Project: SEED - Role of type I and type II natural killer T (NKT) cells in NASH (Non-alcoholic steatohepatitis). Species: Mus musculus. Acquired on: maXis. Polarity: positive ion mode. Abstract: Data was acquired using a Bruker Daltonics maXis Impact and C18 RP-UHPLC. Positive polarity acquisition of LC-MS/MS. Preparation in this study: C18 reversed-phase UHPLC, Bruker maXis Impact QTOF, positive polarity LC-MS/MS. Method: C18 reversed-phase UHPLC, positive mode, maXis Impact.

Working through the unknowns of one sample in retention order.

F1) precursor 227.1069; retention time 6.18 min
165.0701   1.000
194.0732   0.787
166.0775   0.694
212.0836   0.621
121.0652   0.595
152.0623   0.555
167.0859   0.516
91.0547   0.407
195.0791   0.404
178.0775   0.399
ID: Mass differences fit C2H4O2 to 167.0859. Tentatively Pinosylvin methyl ether, COc1cc(O)cc(C=Cc2ccccc2)c1 (C15H14O2, [M+H]+). Likely class: Stilbenes.
Structure candidates for C15H14O2 [M+H]+, most likely first: 0.62 Pinosylvin methyl ether, COc1cc(O)cc(C=Cc2ccccc2)c1; 0.06 5-methoxy-2-[(E)-2-phenylethenyl]phenol, COc1ccc(C=Cc2ccccc2)c(O)c1; 0.32 none of these

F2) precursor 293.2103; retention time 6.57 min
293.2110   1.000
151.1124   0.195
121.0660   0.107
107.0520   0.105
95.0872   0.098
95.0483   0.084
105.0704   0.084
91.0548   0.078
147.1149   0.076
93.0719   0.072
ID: Tentative composition C18H29O3+. This scan alone may not settle the call.

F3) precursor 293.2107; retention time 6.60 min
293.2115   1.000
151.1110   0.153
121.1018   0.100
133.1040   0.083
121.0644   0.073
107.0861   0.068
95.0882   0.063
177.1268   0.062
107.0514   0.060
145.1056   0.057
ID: Main product ions: 151.1110 C10H15O+, 121.1018 C9H13+, 121.0644 C8H9O+, 107.0861 C8H11+. Tentative composition C18H29O3+.
